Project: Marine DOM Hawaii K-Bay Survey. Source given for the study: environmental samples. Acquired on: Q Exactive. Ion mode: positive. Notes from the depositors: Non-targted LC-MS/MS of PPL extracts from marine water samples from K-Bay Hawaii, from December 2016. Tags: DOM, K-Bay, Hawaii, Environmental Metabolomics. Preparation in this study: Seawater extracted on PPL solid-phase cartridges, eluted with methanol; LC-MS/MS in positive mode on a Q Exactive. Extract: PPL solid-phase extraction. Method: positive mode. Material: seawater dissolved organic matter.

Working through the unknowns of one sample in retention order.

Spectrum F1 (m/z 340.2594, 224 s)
{"mz_array": [322.2488, 340.2592, 209.1650, 323.2523, 114.0915, 96.0808, 227.1757, 113.1073, 305.1017, 226.1917, 277.1086, 323.1114, 210.1684, 259.0957, 231.1017, 189.0911, 187.1114, 322.1288, 203.1068, 175.0751, 119.0853, 217.0858, 89.0598, 145.1015, 295.1164, 177.0906, 159.0803, 207.1008, 149.0961, 217.1222, 191.1058, 287.1259, 323.1524, 287.0912, 97.0650, 124.0758], "intensity_array": [100, 87, 55, 32, 26, 24, 23, 13, 10, 10, 9, 9, 9, 8, 7, 6, 6, 5, 5, 4, 4, 4, 4, 4, 4, 4, 4, 4, 3, 3, 3, 3, 3, 3, 3, 3], "ann": ["C18H32N3O2+ loss of H2O", "C18H34N3O3+ precursor", "C12H21N2O+", "", "C6H12NO+", "C6H10N+", "C12H23N2O2+", "C6H13N2+", "", "C12H24N3O+", "", "", "", "", "", "", "C13H15O+", "", "", "C11H11O2+", "C9H11+", "", "", "C11H13+", "", "C11H13O2+", "C11H11O+", "", "", "", "", "", "", "", "", ""]}
Interpretation: [M+H]+ of C18H33N3O3; best candidate, uncertain: O=C1CCCCCNC(=O)CCCCCNC(=O)CCCCCN1. Class: Lactams.
Candidates, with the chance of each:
O=C1CCCCCNC(=O)CCCCCNC(=O)CCCCCN1 as [M+H]+ 0.51
6-[6-(6-aminohexanoylamino)hexanoylamino]hexanoic acid, NCCCCCC(=O)NCCCCCC(=O)NCCCCCC(=O)O as [M+H-H2O]+ 0.03
other 0.46

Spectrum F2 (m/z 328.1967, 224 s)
{"mz_array": [117.0547, 89.0598, 133.0860, 311.1700, 118.0580, 161.0812, 177.1123, 87.0440, 312.1739, 103.0392, 293.1018, 247.0952, 131.0704, 103.0754, 311.1125, 90.0632, 134.0894, 310.1292, 267.1444, 175.0969, 265.1079, 173.0950, 201.0907], "intensity_array": [100, 29, 16, 14, 8, 7, 6, 3, 3, 2, 2, 2, 2, 1, 1, 1, 1, 1, 1, 1, 1, 1, 1], "ann": ["C5H9O3+", "C4H9O2+ (piece *CCOCCO)", "C6H13O3+ (piece *CCOCCOCCO)", "C13H27O8+ loss of NH3", "", "C7H13O4+", "C8H17O4+ (piece *CCOCCOCCOCCO)", "", "", "", "", "", "", "", "", "", "", "", "", "", "", "", ""]}
Interpretation: [M+NH4]+ of C13H26O8, probably COC(=O)COCCOCCOCCOCCOCCO.
Candidates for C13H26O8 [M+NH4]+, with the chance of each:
COC(=O)COCCOCCOCCOCCOCCO 0.72
other 0.28

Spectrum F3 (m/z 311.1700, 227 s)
{"mz_array": [117.0547, 288.9279, 89.0598, 294.1337, 133.0862, 294.0966, 293.1495, 177.0911, 248.1282, 266.1388, 159.1168, 161.0961, 293.1016, 276.1246, 161.0812, 248.0923, 260.9318, 203.1061, 247.0958, 159.0805, 145.1013, 107.0852, 109.0647, 189.0916, 118.0578, 124.0759, 277.1066, 191.1068, 201.0919, 229.0867, 147.0806, 222.1130, 249.1113, 131.0856, 119.0857, 87.0442], "intensity_array": [100, 30, 25, 25, 11, 10, 10, 9, 8, 8, 7, 7, 7, 7, 7, 7, 6, 6, 5, 5, 4, 3, 3, 3, 3, 3, 3, 3, 3, 3, 3, 3, 3, 3, 3, 3], "ann": ["C5H9O3+", "", "C4H9O2+", "", "C6H13O3+", "", "", "C11H13O2+", "", "", "C12H15+", "C11H13O+", "", "", "C7H13O4+", "", "", "", "", "C11H11O+", "", "", "", "", "", "", "", "", "", "", "", "", "", "", "", ""]}
Interpretation: Tentatively COC(=O)COCCOCCOCCOCCOCCO or a related isomer (C13H26O8, [M+H]+).
Candidates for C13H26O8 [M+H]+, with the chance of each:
COC(=O)COCCOCCOCCOCCOCCO 0.20
other 0.80

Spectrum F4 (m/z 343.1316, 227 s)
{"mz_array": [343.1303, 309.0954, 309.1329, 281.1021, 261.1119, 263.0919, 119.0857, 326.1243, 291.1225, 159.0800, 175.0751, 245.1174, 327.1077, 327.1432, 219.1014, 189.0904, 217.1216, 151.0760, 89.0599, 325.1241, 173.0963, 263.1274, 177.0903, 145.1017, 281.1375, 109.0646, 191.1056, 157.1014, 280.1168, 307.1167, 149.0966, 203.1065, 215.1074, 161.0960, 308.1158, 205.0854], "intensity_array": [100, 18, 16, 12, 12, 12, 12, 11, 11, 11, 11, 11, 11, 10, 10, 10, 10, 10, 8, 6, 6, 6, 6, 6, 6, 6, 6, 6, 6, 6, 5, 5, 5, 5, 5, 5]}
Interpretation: Fragments with one fitting formula: 157.1014 C12H13+, 151.0760 C9H11O2+, 149.0966 C10H13O+, 145.1017 C11H13+, 119.0857 C9H11+, 89.0599 C4H9O2+. No formula scored well. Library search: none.

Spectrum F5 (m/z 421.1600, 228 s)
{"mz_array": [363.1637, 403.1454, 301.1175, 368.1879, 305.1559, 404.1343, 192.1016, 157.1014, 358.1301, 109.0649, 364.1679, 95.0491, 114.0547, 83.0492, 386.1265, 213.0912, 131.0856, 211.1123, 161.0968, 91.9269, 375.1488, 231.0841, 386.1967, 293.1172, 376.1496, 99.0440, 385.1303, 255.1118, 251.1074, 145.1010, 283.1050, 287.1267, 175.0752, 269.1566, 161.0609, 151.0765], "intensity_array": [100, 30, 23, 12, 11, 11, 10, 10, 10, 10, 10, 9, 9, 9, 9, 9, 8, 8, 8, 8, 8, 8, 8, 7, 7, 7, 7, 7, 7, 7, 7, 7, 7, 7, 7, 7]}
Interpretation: Mass differences fit NH3 to 404.1343. Fragments with one fitting formula: 157.1014 C12H13+, 145.1010 C11H13+, 131.0856 C10H11+, 114.0547 C5H8NO2+, 109.0649 C7H9O+, 83.0492 C5H7O+. No formula scored well. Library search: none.

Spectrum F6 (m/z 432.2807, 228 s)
{"mz_array": [89.0598, 133.0860, 177.1122, 415.2542, 87.0442, 134.0893, 416.2576, 90.0631, 221.1389, 178.1157, 131.0705, 327.2018, 283.1749, 371.2273, 107.0705, 239.1491], "intensity_array": [100, 68, 21, 16, 7, 6, 5, 5, 3, 3, 2, 2, 2, 2, 2, 1], "ann": ["C4H9O2+ (piece *CCOCCO)", "C6H13O3+ (piece *CCOCCOCCO)", "C8H17O4+ (piece *CCOCCOCCOCCO)", "C18H39O10+ loss of NH3", "C4H7O2+", "", "", "", "", "", "", "", "", "", "", ""]}
Interpretation: [M+NH4]+ of C18H38O10, probably Nonaethylene glycol, OCCOCCOCCOCCOCCOCCOCCOCCOCCO.
Candidates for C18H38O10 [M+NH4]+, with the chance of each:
Nonaethylene glycol, OCCOCCOCCOCCOCCOCCOCCOCCOCCO 0.88
other 0.12

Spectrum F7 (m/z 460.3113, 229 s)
{"mz_array": [89.0598, 133.0859, 415.2527, 177.1124, 447.3475, 416.2576, 407.1316, 134.0893, 389.1233, 460.3127, 379.1420, 343.1184, 87.0441, 131.0712, 443.1410, 90.0635, 319.1162, 425.1441, 171.0808, 361.1281, 111.0440, 371.2285, 297.1112, 145.1010, 221.1377, 178.1150, 123.0437, 379.0985, 169.1016, 227.1077, 201.0904, 269.1183, 217.0860, 175.0751, 327.2032, 416.1136], "intensity_array": [100, 99, 36, 36, 12, 10, 10, 9, 8, 5, 5, 4, 4, 4, 4, 4, 4, 4, 4, 3, 3, 3, 3, 3, 3, 3, 3, 3, 3, 3, 3, 3, 3, 3, 3, 3], "ann": ["C4H9O2+", "C6H13O3+", "C18H39O10+ loss of C2H7N", "C8H17O4+", "", "", "", "", "", "C20H46NO10+ precursor", "", "", "C4H7O2+", "C6H11O3+", "", "", "", "", "", "", "", "", "", "", "", "", "", "", "", "", "", "", "", "", "", ""]}
Interpretation: [M+NH4]+ of C20H42O10; best candidate, uncertain: PEG-10EO, CCOCCOCCOCCOCCOCCOCCOCCOCCOCCO. Class: Organooxygen compounds.
Candidates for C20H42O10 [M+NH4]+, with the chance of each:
PEG-10EO, CCOCCOCCOCCOCCOCCOCCOCCOCCOCCO 0.52
other 0.48

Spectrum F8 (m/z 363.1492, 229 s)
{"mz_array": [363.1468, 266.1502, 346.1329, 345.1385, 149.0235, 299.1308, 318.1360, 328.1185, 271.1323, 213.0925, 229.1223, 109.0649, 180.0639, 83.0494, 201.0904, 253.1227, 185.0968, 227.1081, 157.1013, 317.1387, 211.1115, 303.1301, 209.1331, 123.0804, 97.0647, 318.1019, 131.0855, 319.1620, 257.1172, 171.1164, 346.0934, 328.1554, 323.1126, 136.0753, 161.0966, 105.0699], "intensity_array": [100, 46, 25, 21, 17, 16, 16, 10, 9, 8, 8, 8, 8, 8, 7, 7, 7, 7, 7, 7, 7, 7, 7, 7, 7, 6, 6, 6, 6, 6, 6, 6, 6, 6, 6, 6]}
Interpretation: Mass differences fit H2O to 345.1385. Fragments with one fitting formula: 171.1164 C13H15+, 157.1013 C12H13+, 131.0855 C10H11+, 123.0804 C8H11O+, 109.0649 C7H9O+, 105.0699 C8H9+, 83.0494 C5H7O+. No formula scored well. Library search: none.

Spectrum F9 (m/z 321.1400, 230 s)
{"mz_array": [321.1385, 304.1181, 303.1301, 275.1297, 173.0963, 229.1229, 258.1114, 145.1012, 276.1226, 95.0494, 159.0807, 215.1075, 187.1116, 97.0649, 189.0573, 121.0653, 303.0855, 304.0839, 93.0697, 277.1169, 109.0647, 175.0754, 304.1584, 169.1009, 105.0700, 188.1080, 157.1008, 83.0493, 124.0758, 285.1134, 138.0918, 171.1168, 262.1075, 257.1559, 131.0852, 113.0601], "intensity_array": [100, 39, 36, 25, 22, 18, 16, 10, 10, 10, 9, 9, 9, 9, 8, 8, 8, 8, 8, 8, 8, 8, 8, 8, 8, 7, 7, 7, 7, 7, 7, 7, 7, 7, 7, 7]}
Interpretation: Mass differences fit H2O to 303.1301. Fragments with one fitting formula: 169.1009 C13H13+, 157.1008 C12H13+, 138.0918 C8H12NO+, 131.0852 C10H11+, 124.0758 C7H10NO+, 121.0653 C8H9O+, 113.0601 C6H9O2+, 105.0700 C8H9+, 97.0649 C6H9O+, 95.0494 C6H7O+, 93.0697 C7H9+, 83.0493 C5H7O+. No formula scored well. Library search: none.

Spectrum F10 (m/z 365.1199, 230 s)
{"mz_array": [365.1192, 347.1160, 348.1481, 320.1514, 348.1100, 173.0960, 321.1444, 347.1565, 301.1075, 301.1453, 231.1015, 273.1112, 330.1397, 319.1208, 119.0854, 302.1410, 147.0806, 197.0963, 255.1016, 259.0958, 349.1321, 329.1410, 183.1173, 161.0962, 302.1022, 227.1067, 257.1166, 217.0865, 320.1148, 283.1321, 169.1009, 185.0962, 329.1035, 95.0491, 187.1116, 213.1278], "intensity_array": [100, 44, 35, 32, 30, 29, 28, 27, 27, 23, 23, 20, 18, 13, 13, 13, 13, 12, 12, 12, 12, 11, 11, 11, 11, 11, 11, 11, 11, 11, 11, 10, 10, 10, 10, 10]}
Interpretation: Tentative composition C16H22NaO8+.

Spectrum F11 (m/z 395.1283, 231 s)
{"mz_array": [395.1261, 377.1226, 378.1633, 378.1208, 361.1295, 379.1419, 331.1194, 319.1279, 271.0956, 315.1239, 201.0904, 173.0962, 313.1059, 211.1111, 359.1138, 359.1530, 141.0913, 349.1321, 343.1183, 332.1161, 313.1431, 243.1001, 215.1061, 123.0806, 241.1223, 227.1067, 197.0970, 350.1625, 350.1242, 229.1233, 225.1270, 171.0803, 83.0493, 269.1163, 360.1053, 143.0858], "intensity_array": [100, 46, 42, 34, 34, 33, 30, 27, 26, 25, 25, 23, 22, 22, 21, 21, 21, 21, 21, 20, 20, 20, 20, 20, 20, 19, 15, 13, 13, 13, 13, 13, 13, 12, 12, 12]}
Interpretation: Reads as metal adduct ion.

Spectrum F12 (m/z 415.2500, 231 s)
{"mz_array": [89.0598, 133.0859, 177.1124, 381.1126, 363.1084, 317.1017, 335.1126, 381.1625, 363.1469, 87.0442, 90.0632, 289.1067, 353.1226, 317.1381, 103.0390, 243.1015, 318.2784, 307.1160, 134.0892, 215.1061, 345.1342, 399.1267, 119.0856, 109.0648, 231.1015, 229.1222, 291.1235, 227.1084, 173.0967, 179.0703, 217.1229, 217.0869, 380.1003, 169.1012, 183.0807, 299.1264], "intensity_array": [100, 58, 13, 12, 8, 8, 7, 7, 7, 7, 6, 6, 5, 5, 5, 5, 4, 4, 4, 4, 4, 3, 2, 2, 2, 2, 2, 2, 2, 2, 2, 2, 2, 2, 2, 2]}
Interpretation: Fragments with one fitting formula: 133.0859 C6H13O3+, 89.0598 C4H9O2+, 87.0442 C4H7O2+. No formula scored well. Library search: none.

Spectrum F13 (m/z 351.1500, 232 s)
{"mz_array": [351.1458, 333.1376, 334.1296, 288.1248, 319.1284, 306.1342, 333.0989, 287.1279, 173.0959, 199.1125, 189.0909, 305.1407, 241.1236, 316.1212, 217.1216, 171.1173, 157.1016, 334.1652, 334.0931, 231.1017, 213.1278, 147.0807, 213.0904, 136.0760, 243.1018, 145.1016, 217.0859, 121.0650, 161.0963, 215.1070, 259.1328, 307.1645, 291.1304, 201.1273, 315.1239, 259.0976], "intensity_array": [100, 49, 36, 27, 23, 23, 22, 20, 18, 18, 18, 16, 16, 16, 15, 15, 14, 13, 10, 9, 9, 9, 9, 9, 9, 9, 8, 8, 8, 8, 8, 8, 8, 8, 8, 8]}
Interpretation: Mass differences fit C2H4O2 to 291.1304. Fragments with one fitting formula: 171.1173 C13H15+, 157.1016 C12H13+, 145.1016 C11H13+, 136.0760 C8H10NO+, 121.0650 C8H9O+. No formula scored well. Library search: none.

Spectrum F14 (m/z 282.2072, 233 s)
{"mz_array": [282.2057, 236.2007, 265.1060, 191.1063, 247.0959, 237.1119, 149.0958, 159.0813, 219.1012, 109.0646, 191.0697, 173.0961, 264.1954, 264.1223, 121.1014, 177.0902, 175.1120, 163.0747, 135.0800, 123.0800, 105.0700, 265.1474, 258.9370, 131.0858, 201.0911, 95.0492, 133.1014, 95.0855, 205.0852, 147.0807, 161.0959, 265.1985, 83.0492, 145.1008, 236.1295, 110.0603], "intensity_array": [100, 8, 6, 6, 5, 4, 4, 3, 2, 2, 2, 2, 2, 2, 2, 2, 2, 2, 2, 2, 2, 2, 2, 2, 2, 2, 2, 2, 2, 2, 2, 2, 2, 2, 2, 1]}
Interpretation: Tentative composition C16H28NO3+. Another ion of the same compound would help confirm this.

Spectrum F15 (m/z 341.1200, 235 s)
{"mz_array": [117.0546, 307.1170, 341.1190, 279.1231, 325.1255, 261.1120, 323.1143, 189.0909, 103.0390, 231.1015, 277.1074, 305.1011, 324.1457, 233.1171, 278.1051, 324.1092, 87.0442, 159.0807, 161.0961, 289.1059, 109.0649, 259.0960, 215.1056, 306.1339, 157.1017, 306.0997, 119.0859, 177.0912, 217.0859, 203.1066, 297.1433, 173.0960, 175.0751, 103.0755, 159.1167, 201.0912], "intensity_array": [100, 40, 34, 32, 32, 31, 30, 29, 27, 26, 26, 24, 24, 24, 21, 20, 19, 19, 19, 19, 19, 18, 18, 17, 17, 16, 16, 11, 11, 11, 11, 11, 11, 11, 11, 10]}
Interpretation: Fragments with one fitting formula: 159.1167 C12H15+, 157.1017 C12H13+, 119.0859 C9H11+, 117.0546 C5H9O3+, 109.0649 C7H9O+, 103.0755 C5H11O2+, 103.0390 C4H7O3+, 87.0442 C4H7O2+. No formula scored well. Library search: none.
